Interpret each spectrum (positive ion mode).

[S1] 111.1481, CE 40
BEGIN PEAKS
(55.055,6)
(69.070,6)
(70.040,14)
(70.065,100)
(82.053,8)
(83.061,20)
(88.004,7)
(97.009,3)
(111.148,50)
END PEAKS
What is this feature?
No annotation. The spectrum may be mixed. tR 7.9 min.

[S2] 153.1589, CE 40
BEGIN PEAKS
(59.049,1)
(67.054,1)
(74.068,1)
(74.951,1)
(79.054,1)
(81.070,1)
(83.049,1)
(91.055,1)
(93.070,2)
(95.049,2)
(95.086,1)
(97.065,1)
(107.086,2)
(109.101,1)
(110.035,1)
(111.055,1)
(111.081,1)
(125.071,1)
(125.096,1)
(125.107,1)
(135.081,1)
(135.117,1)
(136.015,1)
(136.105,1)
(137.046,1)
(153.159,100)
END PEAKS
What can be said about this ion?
Not annotated. tR 7.8 min.

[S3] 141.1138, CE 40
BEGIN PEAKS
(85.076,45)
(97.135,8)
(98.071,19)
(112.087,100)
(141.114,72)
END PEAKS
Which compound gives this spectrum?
[M+H]+ of C6H12N4; probably Methenamine, C1N2CN3CN1CN(C2)C3 or a near isomer. tR 7.8 min.
Peaks:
- m/z 85.076 C4H9N2+ (loss of C2H4N2)
- m/z 98.071 C4H8N3+ (loss of C2H5N)
- m/z 112.087 C5H10N3+ (loss of CH3N)
- m/z 141.114 precursor
Ranked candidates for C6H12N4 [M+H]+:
- 0.15 Methenamine, C1N2CN3CN1CN(C2)C3
- 0.85 not listed

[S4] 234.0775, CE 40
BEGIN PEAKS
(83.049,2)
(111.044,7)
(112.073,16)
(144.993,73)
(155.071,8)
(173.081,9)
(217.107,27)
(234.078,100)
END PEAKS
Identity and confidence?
C7H17NNaO4S+; most likely C7H17NO4S as [M+Na]+. No structure assigned. Class: Organic sulfonic acids and derivatives. tR 7.8 min.
Peaks:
- m/z 111.044 C6H7O2+
- m/z 112.073 C4H11NNaO+
- m/z 144.993 C3H6NaO3S+ (loss of C4H11NO)
- m/z 234.078 precursor
Ranked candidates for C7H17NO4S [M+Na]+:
- 0.35 C[N+](C)(CCO)CCCS(=O)(=O)[O-]
- 0.65 not listed

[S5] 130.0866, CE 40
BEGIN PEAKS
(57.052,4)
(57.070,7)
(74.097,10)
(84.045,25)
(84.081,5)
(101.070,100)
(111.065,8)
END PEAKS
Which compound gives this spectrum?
C6H12NO2+; most likely C6H11NO2 as [M+H]+. No structure assigned. The spectrum may be mixed. tR 7.9 min.

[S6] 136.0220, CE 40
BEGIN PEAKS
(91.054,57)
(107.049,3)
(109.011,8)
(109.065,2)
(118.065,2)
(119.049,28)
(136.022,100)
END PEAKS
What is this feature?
Best ion formula, uncertain: C7H6NS+. The spectrum may be mixed. tR 7.8 min.

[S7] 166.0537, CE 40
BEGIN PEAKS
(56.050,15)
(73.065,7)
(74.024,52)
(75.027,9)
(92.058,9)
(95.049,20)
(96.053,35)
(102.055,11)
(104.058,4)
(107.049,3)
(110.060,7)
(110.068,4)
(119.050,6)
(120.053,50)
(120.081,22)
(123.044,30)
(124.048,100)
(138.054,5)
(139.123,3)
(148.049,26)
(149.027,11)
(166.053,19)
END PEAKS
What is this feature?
Best ion formula, uncertain: C5H12NO3S+. A better scan would help confirm this. Some main peaks are unassigned, so the spectrum may be mixed. The spectrum may be mixed. tR 7.8 min.

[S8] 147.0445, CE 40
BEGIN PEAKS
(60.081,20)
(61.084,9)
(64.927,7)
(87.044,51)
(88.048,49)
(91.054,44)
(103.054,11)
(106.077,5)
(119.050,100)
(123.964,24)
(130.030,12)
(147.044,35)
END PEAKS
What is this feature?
Composition C9H7O2+; not identified further. The spectrum may be mixed. tR 7.8 min.

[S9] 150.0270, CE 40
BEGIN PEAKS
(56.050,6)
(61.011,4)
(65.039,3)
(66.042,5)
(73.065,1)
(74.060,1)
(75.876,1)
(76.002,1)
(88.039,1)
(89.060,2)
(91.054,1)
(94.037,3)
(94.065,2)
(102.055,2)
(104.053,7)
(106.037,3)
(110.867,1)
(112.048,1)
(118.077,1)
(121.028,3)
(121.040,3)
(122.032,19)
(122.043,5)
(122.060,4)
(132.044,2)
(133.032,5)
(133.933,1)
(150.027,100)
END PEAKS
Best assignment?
Neutral losses: CO to 122.032, CO2 to 106.037. tR 7.8 min.

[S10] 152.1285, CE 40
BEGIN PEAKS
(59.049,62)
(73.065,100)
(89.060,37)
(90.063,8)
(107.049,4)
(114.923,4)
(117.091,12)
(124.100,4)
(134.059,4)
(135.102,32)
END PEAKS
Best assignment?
Tentatively 2-(2-Ethoxyethoxy)ethanol, CCOCCOCCO or a related isomer (C6H14O3, [M+NH4]+). Class: Organooxygen compounds. tR 7.8 min.
Peaks:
- m/z 59.049 C3H7O+ (loss of C3H11NO2)
- m/z 73.065 C4H9O+ (loss of C2H9NO2)
- m/z 89.060 C4H9O2+ (loss of C2H9NO)
- m/z 117.091 C6H13O2+ (loss of H2O + NH3)
- m/z 135.102 C6H15O3+ (loss of NH3)
Ranked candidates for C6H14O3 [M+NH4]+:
- 0.47 2-(2-Ethoxyethoxy)ethanol, CCOCCOCCO
- 0.53 not listed

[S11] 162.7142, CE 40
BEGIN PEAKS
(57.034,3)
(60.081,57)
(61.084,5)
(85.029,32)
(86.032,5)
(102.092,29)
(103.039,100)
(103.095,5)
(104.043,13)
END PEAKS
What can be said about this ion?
Not annotated. The spectrum may be mixed. tR 7.8 min.

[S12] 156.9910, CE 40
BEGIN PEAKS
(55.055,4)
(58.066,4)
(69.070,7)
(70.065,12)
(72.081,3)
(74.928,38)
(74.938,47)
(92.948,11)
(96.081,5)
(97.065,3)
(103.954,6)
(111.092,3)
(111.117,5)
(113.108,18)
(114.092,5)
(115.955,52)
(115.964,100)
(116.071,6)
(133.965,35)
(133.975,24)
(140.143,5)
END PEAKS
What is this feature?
Likely inorganic or metal-containing ion. tR 7.8 min.

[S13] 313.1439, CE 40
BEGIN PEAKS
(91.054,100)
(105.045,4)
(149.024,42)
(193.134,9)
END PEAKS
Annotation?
[M+H]+ of C19H20O4; probably Benzyl butyl phthalate, CCCCOC(=O)c1ccccc1C(=O)OCc1ccccc1 or a near isomer. Class: Benzene and substituted derivatives. tR 7.8 min.
Peaks:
- m/z 91.054 C7H7+
- m/z 149.024 C8H5O3+
Ranked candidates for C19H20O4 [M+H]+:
- 0.85 Benzyl butyl phthalate, CCCCOC(=O)c1ccccc1C(=O)OCc1ccccc1
- 0.15 not listed

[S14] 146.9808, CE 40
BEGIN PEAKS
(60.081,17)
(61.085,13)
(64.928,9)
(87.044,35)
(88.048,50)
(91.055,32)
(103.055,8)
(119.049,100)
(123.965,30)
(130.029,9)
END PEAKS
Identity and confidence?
Unknown. The spectrum may be mixed. tR 7.8 min.

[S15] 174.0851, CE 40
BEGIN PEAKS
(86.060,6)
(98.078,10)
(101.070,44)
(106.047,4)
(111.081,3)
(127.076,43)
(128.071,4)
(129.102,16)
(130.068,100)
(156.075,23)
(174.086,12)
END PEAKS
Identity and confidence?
Neutral losses: H2O to 156.075. tR 7.8 min.

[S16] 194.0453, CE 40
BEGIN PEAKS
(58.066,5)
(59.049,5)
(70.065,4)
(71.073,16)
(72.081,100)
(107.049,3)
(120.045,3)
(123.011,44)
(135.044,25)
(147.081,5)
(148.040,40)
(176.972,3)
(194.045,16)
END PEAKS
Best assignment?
Composition C9H8NO4+; not identified further. The spectrum may be mixed. tR 7.8 min.

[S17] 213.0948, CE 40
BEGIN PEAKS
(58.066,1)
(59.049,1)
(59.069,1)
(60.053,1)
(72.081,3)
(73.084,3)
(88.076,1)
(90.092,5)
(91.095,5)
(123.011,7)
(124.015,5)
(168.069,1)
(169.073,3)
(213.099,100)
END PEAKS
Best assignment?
Small ions: 90.092 C4H12NO+, 88.076 C4H10NO+, 59.049 C3H7O+, 58.066 C3H8N+. The spectrum may be mixed. tR 7.8 min.

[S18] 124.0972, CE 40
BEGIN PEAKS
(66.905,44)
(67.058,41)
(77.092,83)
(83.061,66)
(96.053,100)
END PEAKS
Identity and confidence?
Best ion formula, uncertain: C4H14NO3+. Another ion of the same compound would help confirm this. tR 7.8 min.

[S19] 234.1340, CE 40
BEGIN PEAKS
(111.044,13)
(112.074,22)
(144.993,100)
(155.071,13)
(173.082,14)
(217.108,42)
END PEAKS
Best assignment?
Composition C10H20NO5+; not identified further. The spectrum may be mixed. tR 7.8 min.

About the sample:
Mass spectrometer: Thermo Q Exactive HF-X Orbitrap
Study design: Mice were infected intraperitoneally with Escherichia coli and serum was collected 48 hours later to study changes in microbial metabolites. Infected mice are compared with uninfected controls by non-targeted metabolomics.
Preparation in this study: Serum extracted with 10 volumes ice-cold 80% methanol with 13C6-hippuric acid internal standard; HILIC (SeQuant ZIC-pHILIC) LC-MS on Q Exactive HF-X, full MS with polarity switching; pooled QC with data-dependent MS/MS.
Run type: pooled QC
Method: positive ion data-dependent MS/MS
Run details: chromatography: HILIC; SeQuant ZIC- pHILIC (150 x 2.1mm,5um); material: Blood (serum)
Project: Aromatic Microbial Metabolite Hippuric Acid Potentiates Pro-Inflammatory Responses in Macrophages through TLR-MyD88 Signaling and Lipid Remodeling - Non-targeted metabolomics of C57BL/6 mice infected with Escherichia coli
